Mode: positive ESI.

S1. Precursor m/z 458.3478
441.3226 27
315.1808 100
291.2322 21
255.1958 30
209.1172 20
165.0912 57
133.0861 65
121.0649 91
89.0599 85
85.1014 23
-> Tentatively CCCCCCCCCc1ccc(OCCOCCOCCOCCOCCO)cc1 or a related isomer (C25H44O6, [M+NH4]+). Elutes at 10.9 min.
Ranked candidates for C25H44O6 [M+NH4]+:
  CCCCCCC(C)(C)c1ccc(OCCOCCOCCOCCOCCO)cc1, p=0.28
  CCCCCCCCCc1ccc(OCCOCCOCCOCCOCCO)cc1, p=0.14
  other, p=0.58
Annotated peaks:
  85.1014 = C6H13+
  121.0649 = C8H9O+
  165.0912 = C10H13O2+
  209.1172 = C12H17O3+
  255.1958 = C15H27O3+
  315.1808 = C16H27O6+
  441.3226 = C25H45O6+

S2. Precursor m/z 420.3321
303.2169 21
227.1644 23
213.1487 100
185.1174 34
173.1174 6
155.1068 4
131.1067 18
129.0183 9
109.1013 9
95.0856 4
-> Best ion formula, uncertain: C22H46NO6+. Elutes at 10.8 min.
Annotated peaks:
  109.1013 = C8H13+
  129.0183 = C5H5O4+
  131.1067 = C7H15O2+
  155.1068 = C9H15O2+
  173.1174 = C9H17O3+
  185.1174 = C10H17O3+
  213.1487 = C12H21O3+
  227.1644 = C13H23O3+
  303.2169 = C16H31O5+

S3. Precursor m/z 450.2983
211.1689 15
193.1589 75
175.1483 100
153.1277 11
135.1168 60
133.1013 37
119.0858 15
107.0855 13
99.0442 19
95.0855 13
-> Tentative formulas, best first: C22H45NO6P+ 0.56. The first would be C22H44NO6P as [M+H]+. Under C22H45NO6P+: peaks explained: 211.1689 C13H23O2+, 193.1589 C13H21O+, 175.1483 C13H19+, 153.1277 C10H17O+, 135.1168 C10H15+, 133.1013 C10H13+, 119.0858 C9H11+, 107.0855 C8H11+, 99.0442 C5H7O2+, 95.0855 C7H11+. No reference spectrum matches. Elutes at 10.9 min.

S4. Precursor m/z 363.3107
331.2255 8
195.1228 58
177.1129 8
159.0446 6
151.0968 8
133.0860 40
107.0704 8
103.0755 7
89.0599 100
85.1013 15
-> Tentatively 3,6,9,12-Tetraoxatetracosan-1-ol, CCCCCCCCCCCCOCCOCCOCCOCCO or a related isomer (C20H42O5, [M+H]+). Elutes at 10.9 min.
Ranked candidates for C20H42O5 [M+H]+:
  3,6,9,12-Tetraoxatetracosan-1-ol, CCCCCCCCCCCCOCCOCCOCCOCCO, p=0.30
  2-[2-[2-[2-(3-methylundecoxy)ethoxy]ethoxy]ethoxy]ethanol, CCCCCCCCC(C)CCOCCOCCOCCOCCO, p=0.03
  other, p=0.67
Annotated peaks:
  85.1013 = C6H13+
  103.0755 = C5H11O2+
  107.0704 = C4H11O3+
  151.0968 = C6H15O4+
  195.1228 = C8H19O5+

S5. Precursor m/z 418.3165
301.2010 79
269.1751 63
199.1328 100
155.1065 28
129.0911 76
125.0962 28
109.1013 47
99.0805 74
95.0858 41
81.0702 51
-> C22H44NO6+; most likely C22H40O6 as [M+NH4]+. No structure assigned. This scan alone may not settle the call. Elutes at 10.9 min.
Annotated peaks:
  81.0702 = C6H9+
  95.0858 = C7H11+
  99.0805 = C6H11O+
  109.1013 = C8H13+
  125.0962 = C8H13O+
  129.0911 = C7H13O2+
  155.1065 = C9H15O2+
  199.1328 = C11H19O3+
  301.2010 = C16H29O5+

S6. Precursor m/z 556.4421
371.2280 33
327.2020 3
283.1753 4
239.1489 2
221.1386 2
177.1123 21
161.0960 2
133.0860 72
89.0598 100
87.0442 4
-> Likely Octaethylene glycol monododecyl ether, CCCCCCCCCCCCOCCOCCOCCOCCOCCOCCOCCOCCO or a close isomer (C28H58O9, [M+NH4]+). Class: Organooxygen compounds. Elutes at 10.9 min.
Ranked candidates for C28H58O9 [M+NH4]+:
  Octaethylene glycol monododecyl ether, CCCCCCCCCCCCOCCOCCOCCOCCOCCOCCOCCOCCO, p=0.75
  other, p=0.25
Annotated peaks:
  89.0598 = C4H9O2+
  133.0860 = C6H13O3+
  177.1123 = C8H17O4+
  283.1753 = C12H27O7+
  371.2280 = C16H35O9+

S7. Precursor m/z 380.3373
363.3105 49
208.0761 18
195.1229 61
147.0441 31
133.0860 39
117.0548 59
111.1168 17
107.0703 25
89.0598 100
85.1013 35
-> Tentatively 3,6,9,12-Tetraoxatetracosan-1-ol, CCCCCCCCCCCCOCCOCCOCCOCCO or a related isomer (C20H42O5, [M+NH4]+). Class: Organooxygen compounds. Elutes at 10.9 min.
Ranked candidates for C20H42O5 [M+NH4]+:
  3,6,9,12-Tetraoxatetracosan-1-ol, CCCCCCCCCCCCOCCOCCOCCOCCO, p=0.67
  2-[2-[2-[2-(3-methylundecoxy)ethoxy]ethoxy]ethoxy]ethanol, CCCCCCCCC(C)CCOCCOCCOCCOCCO, p=0.03
  other, p=0.30
Annotated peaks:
  85.1013 = C6H13+
  107.0703 = C4H11O3+
  111.1168 = C8H15+
  117.0548 = C5H9O3+
  195.1229 = C8H19O5+
  363.3105 = C20H43O5+

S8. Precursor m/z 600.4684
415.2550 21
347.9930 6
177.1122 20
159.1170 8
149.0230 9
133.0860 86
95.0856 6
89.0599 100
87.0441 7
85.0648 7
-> Likely Polidocanol, CCCCCCCCCCCCOCCOCCOCCOCCOCCOCCOCCOCCOCCO or a close isomer (C30H62O10, [M+NH4]+). Class: Organooxygen compounds. Elutes at 10.9 min.
Ranked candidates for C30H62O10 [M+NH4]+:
  Polidocanol, CCCCCCCCCCCCOCCOCCOCCOCCOCCOCCOCCOCCOCCO, p=0.83
  other, p=0.17
Annotated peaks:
  85.0648 = C5H9O+
  87.0441 = C4H7O2+
  89.0599 = C4H9O2+
  95.0856 = C7H11+
  133.0860 = C6H13O3+
  149.0230 = C8H5O3+
  159.1170 = C12H15+
  177.1122 = C8H17O4+
  415.2550 = C18H39O10+

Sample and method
Source given for the study: environmental samples
Mass spectrometer: Q Exactive
This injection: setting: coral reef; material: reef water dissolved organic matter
Dataset: Moorea2021 Diel PearlJam Recharge
Keywords: Coral reefs, DOM
Accession: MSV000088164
